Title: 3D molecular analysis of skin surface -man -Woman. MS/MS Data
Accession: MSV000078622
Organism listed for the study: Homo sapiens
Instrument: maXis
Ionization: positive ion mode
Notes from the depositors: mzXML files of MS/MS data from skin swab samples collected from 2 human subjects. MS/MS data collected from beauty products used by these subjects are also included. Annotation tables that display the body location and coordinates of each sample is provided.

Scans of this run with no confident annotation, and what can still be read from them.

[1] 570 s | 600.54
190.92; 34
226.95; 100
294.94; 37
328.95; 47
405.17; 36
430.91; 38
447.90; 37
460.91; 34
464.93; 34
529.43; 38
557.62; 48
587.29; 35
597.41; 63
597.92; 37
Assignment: Reads as inorganic or metal-containing ion. Confidence 0.65.

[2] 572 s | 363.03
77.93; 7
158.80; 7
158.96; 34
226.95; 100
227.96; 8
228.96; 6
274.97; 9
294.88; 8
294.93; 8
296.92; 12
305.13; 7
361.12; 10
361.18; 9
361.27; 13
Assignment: Reads as inorganic or metal-containing ion. Confidence 0.65.

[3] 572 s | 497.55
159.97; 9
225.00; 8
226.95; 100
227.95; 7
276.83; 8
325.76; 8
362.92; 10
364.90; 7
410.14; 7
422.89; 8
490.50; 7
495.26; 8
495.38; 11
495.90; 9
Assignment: Reads as inorganic or metal-containing ion. Confidence 0.65.

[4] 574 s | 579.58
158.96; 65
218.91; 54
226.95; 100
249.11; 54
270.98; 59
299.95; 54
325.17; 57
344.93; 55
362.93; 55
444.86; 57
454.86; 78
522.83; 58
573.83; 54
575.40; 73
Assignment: Reads as inorganic or metal-containing ion. Confidence 0.65.

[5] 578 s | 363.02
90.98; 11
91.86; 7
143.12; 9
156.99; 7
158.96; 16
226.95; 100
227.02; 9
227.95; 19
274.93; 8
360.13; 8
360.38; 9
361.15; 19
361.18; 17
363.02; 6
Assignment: Reads as inorganic or metal-containing ion. Confidence 0.80.

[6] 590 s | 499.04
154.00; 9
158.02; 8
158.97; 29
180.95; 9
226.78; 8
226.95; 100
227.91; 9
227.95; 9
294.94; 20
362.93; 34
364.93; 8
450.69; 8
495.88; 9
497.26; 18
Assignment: Reads as inorganic or metal-containing ion. Confidence 0.65.

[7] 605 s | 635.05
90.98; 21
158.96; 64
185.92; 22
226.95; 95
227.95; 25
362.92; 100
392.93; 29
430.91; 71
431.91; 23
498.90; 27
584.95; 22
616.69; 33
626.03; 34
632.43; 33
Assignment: Reads as inorganic or metal-containing ion. Confidence 0.65.

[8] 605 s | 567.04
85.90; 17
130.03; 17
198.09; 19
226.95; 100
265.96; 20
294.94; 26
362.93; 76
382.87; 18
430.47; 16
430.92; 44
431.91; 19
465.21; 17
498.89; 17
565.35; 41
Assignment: Reads as inorganic or metal-containing ion. Confidence 0.65.
